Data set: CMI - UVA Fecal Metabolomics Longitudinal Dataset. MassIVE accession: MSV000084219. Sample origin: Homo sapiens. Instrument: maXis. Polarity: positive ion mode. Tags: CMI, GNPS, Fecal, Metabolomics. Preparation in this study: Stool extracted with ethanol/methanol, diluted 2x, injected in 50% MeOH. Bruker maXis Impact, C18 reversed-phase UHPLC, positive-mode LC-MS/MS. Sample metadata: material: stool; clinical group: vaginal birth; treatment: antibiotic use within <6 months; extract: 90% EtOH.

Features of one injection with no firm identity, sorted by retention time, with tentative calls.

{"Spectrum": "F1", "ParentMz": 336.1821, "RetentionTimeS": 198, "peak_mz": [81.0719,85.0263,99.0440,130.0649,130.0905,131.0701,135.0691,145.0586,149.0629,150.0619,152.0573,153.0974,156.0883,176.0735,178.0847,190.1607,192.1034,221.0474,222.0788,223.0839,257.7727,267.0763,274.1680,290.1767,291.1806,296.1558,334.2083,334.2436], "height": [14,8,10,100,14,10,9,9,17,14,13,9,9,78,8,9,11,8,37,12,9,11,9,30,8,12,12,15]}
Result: Best ion formula, uncertain: C18H26NO5+.

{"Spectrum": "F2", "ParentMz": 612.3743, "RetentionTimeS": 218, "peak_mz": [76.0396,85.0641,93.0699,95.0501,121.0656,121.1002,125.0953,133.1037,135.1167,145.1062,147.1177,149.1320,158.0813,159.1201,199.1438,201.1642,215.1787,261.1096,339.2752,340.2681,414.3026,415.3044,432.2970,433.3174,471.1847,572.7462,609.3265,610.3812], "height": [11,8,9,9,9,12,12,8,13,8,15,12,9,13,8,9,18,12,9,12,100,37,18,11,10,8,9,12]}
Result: C32H54NO10+; most likely C32H53NO10 as [M+H]+. No structure assigned. Likely class: Steroids and steroid derivatives. This scan alone may not settle the call. (p = 0.89).
Annotated peaks: 433.3174: C23H45O7+; 432.2970: C22H42NO7+; 414.3026: C26H40NO3+; 201.1642: C15H21+; 158.0813: C7H12NO3+; 147.1177: C11H15+; 135.1167: C10H15+; 121.0656: C8H9O+; 95.0501: C6H7O+; 93.0699: C7H9+; 76.0396: C2H6NO2+
Possible structures for C32H53NO10 [M+H]+ (probability): CC(CCC(=O)NCC(=O)O)C1CCC2C3C(O)CC4CC(OC5OC(CO)C(O)C(O)C5O)CCC4(C)C3CCC12C (in silico): 0.10; CC(CCC(=O)NCC(=O)O)C1CCC2C3CCC4CC(OC5OC(CO)C(O)C(O)C5O)CCC4(C)C3CC(O)C12C: 0.06; something else: 0.84

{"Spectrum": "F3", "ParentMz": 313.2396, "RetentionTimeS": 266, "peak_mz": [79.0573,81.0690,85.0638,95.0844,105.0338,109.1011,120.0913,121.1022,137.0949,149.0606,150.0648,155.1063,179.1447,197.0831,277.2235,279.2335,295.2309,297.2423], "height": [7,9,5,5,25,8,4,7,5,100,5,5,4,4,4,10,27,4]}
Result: C18H33O4+; most likely C18H32O4 as [M+H]+. No structure assigned. (p = 0.78).
Annotated peaks: 179.1447: C12H19O+; 149.0606: C9H9O2+; 121.1022: C9H13+; 109.1011: C8H13+; 105.0338: C7H5O+

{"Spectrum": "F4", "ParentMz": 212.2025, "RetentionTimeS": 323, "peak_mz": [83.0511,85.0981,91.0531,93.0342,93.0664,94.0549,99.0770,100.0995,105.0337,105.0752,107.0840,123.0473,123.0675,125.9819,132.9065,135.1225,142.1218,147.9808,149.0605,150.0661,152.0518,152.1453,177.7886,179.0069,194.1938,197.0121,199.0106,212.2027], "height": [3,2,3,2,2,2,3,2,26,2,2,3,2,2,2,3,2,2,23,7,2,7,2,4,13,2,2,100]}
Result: Best ion formula, uncertain: C13H26NO+. This scan alone may not settle the call.

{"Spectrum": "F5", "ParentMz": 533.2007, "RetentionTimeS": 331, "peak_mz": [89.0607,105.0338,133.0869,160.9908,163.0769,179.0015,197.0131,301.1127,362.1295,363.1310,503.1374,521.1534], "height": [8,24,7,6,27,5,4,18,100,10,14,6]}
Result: Low-mass fragments fit 133.0869 C6H13O3+, 89.0607 C4H9O2+. No formula scored well. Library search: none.

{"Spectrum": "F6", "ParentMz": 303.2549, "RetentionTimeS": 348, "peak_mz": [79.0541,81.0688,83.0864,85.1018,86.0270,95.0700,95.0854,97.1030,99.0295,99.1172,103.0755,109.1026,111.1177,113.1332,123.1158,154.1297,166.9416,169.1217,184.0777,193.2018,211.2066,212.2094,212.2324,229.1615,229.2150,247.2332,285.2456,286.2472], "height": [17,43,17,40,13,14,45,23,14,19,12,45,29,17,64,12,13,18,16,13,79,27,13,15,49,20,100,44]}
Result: Tentatively the lipid MG 14:0 (C17H34O4, [M+H]+).

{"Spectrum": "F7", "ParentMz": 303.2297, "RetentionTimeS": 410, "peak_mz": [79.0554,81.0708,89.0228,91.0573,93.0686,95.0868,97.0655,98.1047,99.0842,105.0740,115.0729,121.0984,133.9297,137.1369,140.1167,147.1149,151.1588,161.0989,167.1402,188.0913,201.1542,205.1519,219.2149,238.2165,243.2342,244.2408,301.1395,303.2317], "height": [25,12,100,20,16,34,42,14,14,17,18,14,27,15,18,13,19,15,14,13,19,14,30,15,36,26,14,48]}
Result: Best ion formula, uncertain: C18H32NaO2+. This ion alone may not settle the call. Some main peaks are unassigned, so the spectrum may be mixed.

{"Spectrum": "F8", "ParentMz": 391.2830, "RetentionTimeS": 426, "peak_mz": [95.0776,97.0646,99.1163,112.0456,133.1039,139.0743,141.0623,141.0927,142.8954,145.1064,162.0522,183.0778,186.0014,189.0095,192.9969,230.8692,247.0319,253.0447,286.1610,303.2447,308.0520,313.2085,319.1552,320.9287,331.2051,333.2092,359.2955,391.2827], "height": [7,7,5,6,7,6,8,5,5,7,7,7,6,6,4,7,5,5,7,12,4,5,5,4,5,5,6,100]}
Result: No formula scored well. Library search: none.

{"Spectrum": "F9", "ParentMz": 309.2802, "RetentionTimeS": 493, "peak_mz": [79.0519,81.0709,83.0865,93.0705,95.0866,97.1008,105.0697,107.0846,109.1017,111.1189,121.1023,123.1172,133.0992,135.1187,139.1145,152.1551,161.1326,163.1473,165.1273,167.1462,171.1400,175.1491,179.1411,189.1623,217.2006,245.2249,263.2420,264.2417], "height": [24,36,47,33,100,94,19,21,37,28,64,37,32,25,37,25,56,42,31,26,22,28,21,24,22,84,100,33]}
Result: The ion is C20H37O2+. This scan alone may not settle the call.

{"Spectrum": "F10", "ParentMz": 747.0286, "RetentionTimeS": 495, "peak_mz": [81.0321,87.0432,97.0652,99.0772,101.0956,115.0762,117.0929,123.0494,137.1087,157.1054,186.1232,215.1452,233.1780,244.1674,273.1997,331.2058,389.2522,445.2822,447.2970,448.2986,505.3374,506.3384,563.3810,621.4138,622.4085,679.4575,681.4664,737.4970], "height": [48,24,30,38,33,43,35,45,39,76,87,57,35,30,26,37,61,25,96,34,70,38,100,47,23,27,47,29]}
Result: Low-mass fragments fit 137.1087 C8H13N2+, 115.0762 C6H11O2+, 97.0652 C6H9O+. No formula scored well. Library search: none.

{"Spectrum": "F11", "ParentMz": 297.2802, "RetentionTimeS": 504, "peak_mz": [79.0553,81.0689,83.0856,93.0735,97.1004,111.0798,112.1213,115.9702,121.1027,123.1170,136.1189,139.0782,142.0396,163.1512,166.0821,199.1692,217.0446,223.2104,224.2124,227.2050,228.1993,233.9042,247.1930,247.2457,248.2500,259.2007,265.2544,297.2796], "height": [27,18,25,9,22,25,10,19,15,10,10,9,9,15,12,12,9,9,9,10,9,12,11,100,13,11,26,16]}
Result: The ion is C19H37O2+. Possibly formed in the source.

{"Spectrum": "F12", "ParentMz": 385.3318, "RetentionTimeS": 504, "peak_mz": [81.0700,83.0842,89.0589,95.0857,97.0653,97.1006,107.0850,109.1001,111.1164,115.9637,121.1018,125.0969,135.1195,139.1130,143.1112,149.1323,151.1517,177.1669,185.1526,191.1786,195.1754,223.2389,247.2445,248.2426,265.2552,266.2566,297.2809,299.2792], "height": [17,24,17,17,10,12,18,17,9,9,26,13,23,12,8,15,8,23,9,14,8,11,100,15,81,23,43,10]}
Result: Best ion formula, uncertain: C23H45O4+. This scan alone may not settle the call.

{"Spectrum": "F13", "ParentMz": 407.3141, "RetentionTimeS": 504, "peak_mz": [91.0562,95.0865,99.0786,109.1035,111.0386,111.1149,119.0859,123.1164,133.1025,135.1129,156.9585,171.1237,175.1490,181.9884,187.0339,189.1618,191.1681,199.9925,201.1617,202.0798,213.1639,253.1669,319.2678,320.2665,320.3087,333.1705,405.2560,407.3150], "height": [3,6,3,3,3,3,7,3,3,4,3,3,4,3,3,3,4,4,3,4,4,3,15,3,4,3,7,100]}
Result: Best ion formula, uncertain: C23H44NaO4+. This ion alone may not settle the call.

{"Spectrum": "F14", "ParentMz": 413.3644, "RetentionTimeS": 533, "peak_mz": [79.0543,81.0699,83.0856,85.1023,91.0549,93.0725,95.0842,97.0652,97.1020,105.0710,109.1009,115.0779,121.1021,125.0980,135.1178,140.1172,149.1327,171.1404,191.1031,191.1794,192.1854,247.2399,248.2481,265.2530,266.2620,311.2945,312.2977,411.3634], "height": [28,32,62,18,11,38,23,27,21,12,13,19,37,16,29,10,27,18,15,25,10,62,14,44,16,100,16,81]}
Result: Best ion formula, uncertain: C25H49O4+.

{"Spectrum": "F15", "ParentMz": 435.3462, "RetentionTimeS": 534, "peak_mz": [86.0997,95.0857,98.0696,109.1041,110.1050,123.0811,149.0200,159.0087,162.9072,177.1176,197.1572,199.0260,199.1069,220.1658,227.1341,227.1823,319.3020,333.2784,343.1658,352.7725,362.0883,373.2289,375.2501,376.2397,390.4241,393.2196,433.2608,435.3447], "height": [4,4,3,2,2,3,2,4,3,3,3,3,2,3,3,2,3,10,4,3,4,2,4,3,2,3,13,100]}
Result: Best ion formula, uncertain: C25H48NaO4+. This ion alone may not settle the call.
